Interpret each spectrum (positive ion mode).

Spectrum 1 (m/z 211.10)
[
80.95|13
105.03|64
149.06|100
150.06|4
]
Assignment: [M+H]+ of C11H14O4; a weak lead is 2-(2-Hydroxyethoxy)ethyl benzoate, O=C(OCCOCCO)c1ccccc1 or something close to it. Likely class: Benzene and substituted derivatives. Estimated probability 0.52. Elutes at 7 s.
Ranked candidates for C11H14O4 [M+H]+: 2-(2-Hydroxyethoxy)ethyl benzoate, O=C(OCCOCCO)c1ccccc1 (49%); other (51%)

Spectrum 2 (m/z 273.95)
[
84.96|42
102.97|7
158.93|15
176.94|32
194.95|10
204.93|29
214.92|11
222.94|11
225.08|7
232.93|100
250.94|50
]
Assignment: Likely inorganic or metal-containing ion. Estimated probability 0.80. Elutes at 8 s.

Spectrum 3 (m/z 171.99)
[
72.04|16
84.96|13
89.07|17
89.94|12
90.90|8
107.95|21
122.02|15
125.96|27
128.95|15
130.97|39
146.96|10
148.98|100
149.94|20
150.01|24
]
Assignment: Reads as iron adduct ion (FeC2H9N2O2Na+). Estimated probability 0.91. Elutes at 22 s.

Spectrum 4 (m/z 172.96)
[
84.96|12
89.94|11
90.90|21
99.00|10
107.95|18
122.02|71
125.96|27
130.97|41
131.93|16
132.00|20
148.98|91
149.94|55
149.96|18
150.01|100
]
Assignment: Likely inorganic or metal-containing ion. Estimated probability 0.80. Elutes at 47 s.

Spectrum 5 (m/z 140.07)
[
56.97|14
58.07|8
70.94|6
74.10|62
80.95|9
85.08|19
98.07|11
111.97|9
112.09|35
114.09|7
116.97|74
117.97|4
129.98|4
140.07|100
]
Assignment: Composition C5H11NNaO2+; not identified further. Another ion of the same compound would help confirm this. Elutes at 48 s.

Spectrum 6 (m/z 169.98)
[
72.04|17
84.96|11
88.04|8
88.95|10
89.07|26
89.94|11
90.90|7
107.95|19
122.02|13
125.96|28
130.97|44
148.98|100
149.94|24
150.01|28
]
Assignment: Likely inorganic or metal-containing ion. Estimated probability 0.80. Elutes at 53 s.

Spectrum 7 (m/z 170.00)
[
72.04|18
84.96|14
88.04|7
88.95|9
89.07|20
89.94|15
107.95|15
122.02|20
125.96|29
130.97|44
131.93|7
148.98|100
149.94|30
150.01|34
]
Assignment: Likely inorganic or metal-containing ion. Estimated probability 0.80. Elutes at 99 s.

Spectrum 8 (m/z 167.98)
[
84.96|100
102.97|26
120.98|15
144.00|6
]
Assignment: Likely inorganic or metal-containing ion. Estimated probability 0.80. Elutes at 112 s.

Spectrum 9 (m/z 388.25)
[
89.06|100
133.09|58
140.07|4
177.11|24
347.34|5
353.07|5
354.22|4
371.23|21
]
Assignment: Likely Octaethylene glycol, OCCOCCOCCOCCOCCOCCOCCOCCO (C16H34O9, [M+NH4]+). Likely class: Organooxygen compounds. Estimated probability 0.90. Elutes at 148 s.
Ranked candidates for C16H34O9 [M+NH4]+: Octaethylene glycol, OCCOCCOCCOCCOCCOCCOCCOCCO (90%); other (10%)

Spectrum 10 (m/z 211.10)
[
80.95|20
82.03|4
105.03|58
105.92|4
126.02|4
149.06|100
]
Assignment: [M+H]+ of C11H14O4; a weak lead is 2-(2-Hydroxyethoxy)ethyl benzoate, O=C(OCCOCCO)c1ccccc1 or something close to it. Likely class: Benzene and substituted derivatives. Estimated probability 0.52. Elutes at 159 s.
Ranked candidates for C11H14O4 [M+H]+: 2-(2-Hydroxyethoxy)ethyl benzoate, O=C(OCCOCCO)c1ccccc1 (49%); other (51%)

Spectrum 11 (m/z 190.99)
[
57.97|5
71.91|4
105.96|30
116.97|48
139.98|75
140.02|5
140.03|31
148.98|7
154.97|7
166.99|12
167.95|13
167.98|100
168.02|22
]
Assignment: Likely inorganic or metal-containing ion. Estimated probability 0.80. Elutes at 179 s.

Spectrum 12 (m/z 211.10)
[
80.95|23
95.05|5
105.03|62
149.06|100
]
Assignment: [M+H]+ of C11H14O4; a weak lead is 2-(2-Hydroxyethoxy)ethyl benzoate, O=C(OCCOCCO)c1ccccc1 or something close to it. Likely class: Benzene and substituted derivatives. Estimated probability 0.52. Elutes at 197 s.
Ranked candidates for C11H14O4 [M+H]+: 2-(2-Hydroxyethoxy)ethyl benzoate, O=C(OCCOCCO)c1ccccc1 (49%); other (51%)

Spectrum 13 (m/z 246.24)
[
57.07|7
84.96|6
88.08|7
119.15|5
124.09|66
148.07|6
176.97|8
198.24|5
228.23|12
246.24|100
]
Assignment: Ion formula probably C14H32NO2+. Elutes at 292 s.

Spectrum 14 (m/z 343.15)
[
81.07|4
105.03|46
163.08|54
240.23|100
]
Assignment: Ion formula probably C20H23O5+. Estimated probability 0.57. Elutes at 294 s.

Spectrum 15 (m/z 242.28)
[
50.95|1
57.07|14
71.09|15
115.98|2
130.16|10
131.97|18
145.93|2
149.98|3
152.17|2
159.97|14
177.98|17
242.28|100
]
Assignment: Composition C16H36N+; not identified further. Elutes at 315 s.

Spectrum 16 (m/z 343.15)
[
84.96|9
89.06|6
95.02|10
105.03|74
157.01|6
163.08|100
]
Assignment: [M+H]+ of C20H22O5; probably Di(propylene glycol) dibenzoate, CC(COCC(C)OC(=O)c1ccccc1)OC(=O)c1ccccc1 or a near isomer. Likely class: Benzene and substituted derivatives. Estimated probability 0.82. Elutes at 325 s.
Ranked candidates for C20H22O5 [M+H]+: Di(propylene glycol) dibenzoate, CC(COCC(C)OC(=O)c1ccccc1)OC(=O)c1ccccc1 (36%); 2-(2-benzoyloxypropoxy)propyl benzoate, CC(COC(=O)c1ccccc1)OCC(C)OC(=O)c1ccccc1 (11%); 3-(3-benzoyloxypropoxy)propyl benzoate, O=C(OCCCOCCCOC(=O)c1ccccc1)c1ccccc1 (10%); 2-(1-benzoyloxypropan-2-yloxy)propyl benzoate, CC(COC(=O)c1ccccc1)OC(C)COC(=O)c1ccccc1 (9%); other (34%)

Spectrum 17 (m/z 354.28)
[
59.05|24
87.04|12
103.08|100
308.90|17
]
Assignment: Likely formula C17H36O6 ([M+NH4]+, ion C17H40NO6+). Likely class: Organooxygen compounds. A better scan would help confirm this. Estimated probability 0.87. Elutes at 334 s.
Ranked candidates for C17H36O6 [M+NH4]+: CCCCOCCOCCOCOCCOCCOCCCC (38%); other (62%)

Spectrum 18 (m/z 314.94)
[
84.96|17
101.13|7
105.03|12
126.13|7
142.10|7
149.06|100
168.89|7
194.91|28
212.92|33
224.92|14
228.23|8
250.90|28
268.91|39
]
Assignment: Likely inorganic or metal-containing ion. Estimated probability 0.80. Elutes at 429 s.

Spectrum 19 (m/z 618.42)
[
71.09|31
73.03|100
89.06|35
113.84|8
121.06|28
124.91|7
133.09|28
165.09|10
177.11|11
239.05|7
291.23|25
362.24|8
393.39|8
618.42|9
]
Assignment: Likely formula C32H56O10 ([M+NH4]+, ion C32H60NO10+). Estimated probability 0.85. Elutes at 432 s.
Ranked candidates for C32H56O10 [M+NH4]+: CCCCCCCCCc1ccc(OCCOCCOCCOCCOCCOCCOCCOCCOC=O)cc1 (in silico) (16%); CCCCCCCCCc1ccc(OCCOCCOCCOCCOCCOCCOCCOCCC(=O)O)cc1 (12%); CCCCCCCCCc1ccc(OCCOCCOCCOCCOCCOCCOCCOCC(=O)OC)cc1 (5%); other (67%)

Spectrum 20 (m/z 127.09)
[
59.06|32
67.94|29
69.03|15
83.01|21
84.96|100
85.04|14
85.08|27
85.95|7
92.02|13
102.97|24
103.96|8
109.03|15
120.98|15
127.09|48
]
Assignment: Likely formula C6H10N2O ([M+H]+, ion C6H11N2O+). Elutes at 432 s.

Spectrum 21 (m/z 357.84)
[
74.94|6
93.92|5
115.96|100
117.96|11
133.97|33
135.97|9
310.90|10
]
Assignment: Likely inorganic or metal-containing ion. Estimated probability 0.80. Elutes at 489 s.

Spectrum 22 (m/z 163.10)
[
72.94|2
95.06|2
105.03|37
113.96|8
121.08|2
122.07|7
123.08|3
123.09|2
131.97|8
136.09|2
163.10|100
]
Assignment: Likely formula C8H10N4 ([M+H]+, ion C8H11N4+). A better scan would help confirm this. Estimated probability 0.76. Elutes at 518 s.

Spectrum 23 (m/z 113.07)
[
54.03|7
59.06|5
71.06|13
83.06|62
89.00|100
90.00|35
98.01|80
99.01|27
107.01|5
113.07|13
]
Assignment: Composition C5H9N2O+; not identified further. A better scan would help confirm this. Elutes at 524 s.

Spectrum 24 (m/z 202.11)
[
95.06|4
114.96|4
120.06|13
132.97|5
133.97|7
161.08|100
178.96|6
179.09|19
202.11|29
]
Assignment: Composition C10H12N5+; not identified further. A better scan would help confirm this. Estimated probability 0.94. Elutes at 524 s.

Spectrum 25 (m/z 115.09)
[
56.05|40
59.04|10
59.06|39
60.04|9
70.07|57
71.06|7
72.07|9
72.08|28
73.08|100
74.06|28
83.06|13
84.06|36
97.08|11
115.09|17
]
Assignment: Likely formula C5H10N2O ([M+H]+, ion C5H11N2O+). Estimated probability 0.72. Elutes at 530 s.

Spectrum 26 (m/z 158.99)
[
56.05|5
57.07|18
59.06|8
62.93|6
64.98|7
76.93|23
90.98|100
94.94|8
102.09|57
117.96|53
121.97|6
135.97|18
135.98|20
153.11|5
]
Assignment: Likely inorganic or metal-containing ion. Estimated probability 0.80. Elutes at 543 s.

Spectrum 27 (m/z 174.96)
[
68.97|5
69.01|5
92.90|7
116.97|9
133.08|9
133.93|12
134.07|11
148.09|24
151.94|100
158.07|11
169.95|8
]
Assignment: Likely inorganic or metal-containing ion. A better scan would help confirm this. Estimated probability 0.67. Elutes at 551 s.

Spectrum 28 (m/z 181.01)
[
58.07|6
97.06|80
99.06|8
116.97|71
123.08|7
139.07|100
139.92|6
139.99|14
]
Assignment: Reads as nickel adduct ion (NiC6H9N3+). Estimated probability 0.60. Elutes at 635 s.

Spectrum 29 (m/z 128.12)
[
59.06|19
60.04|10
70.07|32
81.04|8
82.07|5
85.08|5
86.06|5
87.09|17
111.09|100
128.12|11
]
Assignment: Likely formula C6H13N3 ([M+H]+, ion C6H14N3+). Estimated probability 0.88. Elutes at 685 s.
Ranked candidates for C6H13N3 [M+H]+: 2-(2-methyl-4,5-dihydroimidazol-1-yl)ethanamine, CC1=NCCN1CCN (23%); (2-methyl-1,4,5,6-tetrahydropyrimidin-6-yl)methanamine, CC1=NCCC(CN)N1 (6%); 2,6-dimethyl-1,4,5,6-tetrahydropyrimidin-4-amine, CC1=NC(N)CC(C)N1 (4%); other (67%)

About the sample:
MS platform: Q Exactive
Method: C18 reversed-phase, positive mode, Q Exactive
Run type: blank
Study: SEED - - part 1 Jan 2018
Keywords: SEED, Human
